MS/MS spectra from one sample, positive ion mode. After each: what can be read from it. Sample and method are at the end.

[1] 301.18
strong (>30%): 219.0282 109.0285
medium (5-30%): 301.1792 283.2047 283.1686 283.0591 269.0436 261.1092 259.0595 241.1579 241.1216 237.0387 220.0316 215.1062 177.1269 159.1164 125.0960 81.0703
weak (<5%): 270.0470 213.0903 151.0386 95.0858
Likely calcium adduct ion: CaC11H30N2O3Na+. (p = 0.51). RT = 2394 s

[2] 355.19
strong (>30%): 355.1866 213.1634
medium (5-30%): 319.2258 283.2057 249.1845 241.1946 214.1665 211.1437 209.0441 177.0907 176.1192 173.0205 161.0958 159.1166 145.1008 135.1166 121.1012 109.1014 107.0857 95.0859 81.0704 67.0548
Fragments with one fitting formula: 159.1166 C12H15+, 145.1008 C11H13+, 135.1166 C10H15+, 109.1014 C8H13+, 107.0857 C8H11+, 95.0859 C7H11+. No formula scored well. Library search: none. RT = 2394 s

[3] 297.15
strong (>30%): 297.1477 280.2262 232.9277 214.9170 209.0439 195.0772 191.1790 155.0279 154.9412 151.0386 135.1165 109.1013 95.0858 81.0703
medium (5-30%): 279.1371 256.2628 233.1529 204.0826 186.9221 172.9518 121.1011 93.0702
Fragments with one fitting formula: 135.1165 C10H15+, 109.1013 C8H13+, 95.0858 C7H11+, 93.0702 C7H9+. No formula scored well. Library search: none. RT = 2394 s

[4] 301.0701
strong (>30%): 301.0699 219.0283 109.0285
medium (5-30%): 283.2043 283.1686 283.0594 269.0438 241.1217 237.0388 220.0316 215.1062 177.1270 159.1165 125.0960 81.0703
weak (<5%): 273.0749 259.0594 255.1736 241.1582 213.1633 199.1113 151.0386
Fragments with one fitting formula: 109.0285 C6H5O2+. No formula scored well. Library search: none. RT = 2395 s

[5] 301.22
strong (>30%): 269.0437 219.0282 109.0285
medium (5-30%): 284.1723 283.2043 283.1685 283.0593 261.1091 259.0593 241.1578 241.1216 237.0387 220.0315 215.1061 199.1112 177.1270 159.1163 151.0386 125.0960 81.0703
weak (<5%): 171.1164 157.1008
Fragments with one fitting formula: 125.0960 C8H13O+. No formula scored well. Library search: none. RT = 2395 s

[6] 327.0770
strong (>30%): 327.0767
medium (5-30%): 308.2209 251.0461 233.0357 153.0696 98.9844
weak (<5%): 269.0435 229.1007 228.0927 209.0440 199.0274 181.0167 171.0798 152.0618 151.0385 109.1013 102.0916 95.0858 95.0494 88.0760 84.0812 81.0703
Fragments with one fitting formula: 171.0798 C12H11O+, 109.1013 C8H13+, 102.0916 C5H12NO+, 95.0858 C7H11+, 95.0494 C6H7O+, 88.0760 C4H10NO+. No formula scored well. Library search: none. RT = 2395 s

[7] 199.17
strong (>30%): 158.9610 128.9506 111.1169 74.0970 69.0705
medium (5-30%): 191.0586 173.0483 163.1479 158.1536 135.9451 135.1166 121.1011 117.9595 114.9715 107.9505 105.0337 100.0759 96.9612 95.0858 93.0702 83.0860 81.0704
Fragments with one fitting formula: 111.1169 C8H15+, 95.0858 C7H11+. No formula scored well. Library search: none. RT = 2395 s

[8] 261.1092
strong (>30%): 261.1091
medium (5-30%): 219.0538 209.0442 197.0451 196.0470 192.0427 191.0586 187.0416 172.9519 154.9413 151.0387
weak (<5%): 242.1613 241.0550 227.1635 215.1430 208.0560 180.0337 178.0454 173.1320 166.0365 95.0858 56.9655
Fragments with one fitting formula: 95.0858 C7H11+. No formula scored well. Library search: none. RT = 2397 s

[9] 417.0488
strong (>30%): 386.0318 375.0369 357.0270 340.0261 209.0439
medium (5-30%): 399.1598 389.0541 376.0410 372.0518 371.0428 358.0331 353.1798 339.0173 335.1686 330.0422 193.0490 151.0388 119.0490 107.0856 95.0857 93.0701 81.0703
Fragments with one fitting formula: 107.0856 C8H11+, 95.0857 C7H11+, 93.0701 C7H9+. No formula scored well. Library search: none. RT = 2397 s

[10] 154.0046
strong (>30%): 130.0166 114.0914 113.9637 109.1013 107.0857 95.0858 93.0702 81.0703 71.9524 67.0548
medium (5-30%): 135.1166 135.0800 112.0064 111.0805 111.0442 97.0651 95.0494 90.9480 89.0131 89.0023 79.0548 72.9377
No formula scored well. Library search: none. RT = 2399 s

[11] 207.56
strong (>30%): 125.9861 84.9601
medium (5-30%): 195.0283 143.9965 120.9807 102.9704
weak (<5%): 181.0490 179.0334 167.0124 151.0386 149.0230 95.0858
Reads as inorganic or metal-containing ion. (p = 0.65). RT = 2400 s

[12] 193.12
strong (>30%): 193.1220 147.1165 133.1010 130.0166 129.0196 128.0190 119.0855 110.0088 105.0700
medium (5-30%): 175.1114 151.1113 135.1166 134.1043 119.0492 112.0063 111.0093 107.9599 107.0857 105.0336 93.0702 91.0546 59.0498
Fragments with one fitting formula: 151.1113 C10H15O+, 147.1165 C11H15+, 119.0855 C9H11+. No formula scored well. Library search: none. RT = 2400 s

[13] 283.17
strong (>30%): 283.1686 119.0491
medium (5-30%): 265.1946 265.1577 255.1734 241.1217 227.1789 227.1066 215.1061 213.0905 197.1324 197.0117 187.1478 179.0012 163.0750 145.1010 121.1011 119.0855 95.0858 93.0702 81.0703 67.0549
Fragments with one fitting formula: 145.1010 C11H13+, 119.0855 C9H11+, 95.0858 C7H11+, 93.0702 C7H9+. No formula scored well. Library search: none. RT = 2401 s

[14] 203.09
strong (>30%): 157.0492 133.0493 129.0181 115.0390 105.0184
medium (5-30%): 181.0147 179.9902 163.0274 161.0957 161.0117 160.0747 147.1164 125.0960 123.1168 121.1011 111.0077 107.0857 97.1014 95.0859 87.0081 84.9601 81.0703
Fragments with one fitting formula: 157.0492 C7H9O4+, 133.0493 C5H9O4+, 129.0181 C5H5O4+, 125.0960 C8H13O+, 115.0390 C5H7O3+, 105.0184 C3H5O4+, 97.1014 C7H13+, 95.0859 C7H11+. No formula scored well. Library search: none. RT = 2401 s

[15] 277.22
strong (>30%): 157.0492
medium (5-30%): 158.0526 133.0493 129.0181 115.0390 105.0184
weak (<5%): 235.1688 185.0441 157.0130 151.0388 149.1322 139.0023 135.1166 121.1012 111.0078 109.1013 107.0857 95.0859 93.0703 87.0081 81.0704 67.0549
No formula scored well. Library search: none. RT = 2401 s

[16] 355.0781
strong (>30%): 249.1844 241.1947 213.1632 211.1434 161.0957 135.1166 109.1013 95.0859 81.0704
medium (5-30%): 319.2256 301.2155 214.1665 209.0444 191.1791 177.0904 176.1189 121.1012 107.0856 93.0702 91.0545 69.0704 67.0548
Fragments with one fitting formula: 135.1166 C10H15+, 109.1013 C8H13+, 107.0856 C8H11+, 95.0859 C7H11+, 91.0545 C7H7+. No formula scored well. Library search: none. RT = 2402 s

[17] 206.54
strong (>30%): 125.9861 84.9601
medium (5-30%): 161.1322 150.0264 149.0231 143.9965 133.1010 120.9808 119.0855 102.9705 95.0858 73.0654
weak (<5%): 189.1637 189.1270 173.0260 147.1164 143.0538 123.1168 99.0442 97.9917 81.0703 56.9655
No formula scored well. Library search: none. RT = 2403 s

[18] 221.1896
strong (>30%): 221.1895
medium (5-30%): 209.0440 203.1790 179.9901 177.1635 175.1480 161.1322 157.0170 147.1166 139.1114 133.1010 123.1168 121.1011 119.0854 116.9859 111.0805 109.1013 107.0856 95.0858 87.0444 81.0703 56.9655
Fragments with one fitting formula: 161.1322 C12H17+, 147.1166 C11H15+, 139.1114 C9H15O+, 133.1010 C10H13+, 123.1168 C9H15+, 119.0854 C9H11+, 111.0805 C7H11O+, 109.1013 C8H13+, 107.0856 C8H11+, 95.0858 C7H11+. No formula scored well. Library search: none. RT = 2403 s

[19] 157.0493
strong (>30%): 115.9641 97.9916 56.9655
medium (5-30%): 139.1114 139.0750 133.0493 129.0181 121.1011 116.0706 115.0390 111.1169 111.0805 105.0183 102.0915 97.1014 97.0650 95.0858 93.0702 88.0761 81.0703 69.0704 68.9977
Fragments with one fitting formula: 129.0181 C5H5O4+, 115.0390 C5H7O3+, 105.0183 C3H5O4+, 97.0650 C6H9O+. No formula scored well. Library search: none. RT = 2404 s

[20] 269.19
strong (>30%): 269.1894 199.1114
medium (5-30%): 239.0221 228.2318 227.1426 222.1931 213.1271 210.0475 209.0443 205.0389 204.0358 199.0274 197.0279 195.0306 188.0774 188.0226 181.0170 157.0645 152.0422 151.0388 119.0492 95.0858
Fragments with one fitting formula: 95.0858 C7H11+. No formula scored well. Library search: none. RT = 2405 s

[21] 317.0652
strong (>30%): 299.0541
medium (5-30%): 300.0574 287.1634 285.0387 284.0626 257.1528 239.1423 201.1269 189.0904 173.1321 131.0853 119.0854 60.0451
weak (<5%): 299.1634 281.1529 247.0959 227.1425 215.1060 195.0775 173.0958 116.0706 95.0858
Fragments with one fitting formula: 131.0853 C10H11+. No formula scored well. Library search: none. RT = 2405 s

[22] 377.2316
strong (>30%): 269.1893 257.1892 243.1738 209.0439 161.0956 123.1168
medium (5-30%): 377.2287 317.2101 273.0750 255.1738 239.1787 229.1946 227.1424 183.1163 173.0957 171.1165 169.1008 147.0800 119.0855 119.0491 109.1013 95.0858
Fragments with one fitting formula: 171.1165 C13H15+, 169.1008 C13H13+, 161.0956 C11H13O+, 123.1168 C9H15+, 119.0855 C9H11+, 109.1013 C8H13+, 95.0858 C7H11+. No formula scored well. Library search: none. RT = 2406 s

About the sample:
Organism or sample type: Aspergillus wentii
Instrument: Q Exactive
Title: FAC-MS A terreus
Keywords: FAC-MS
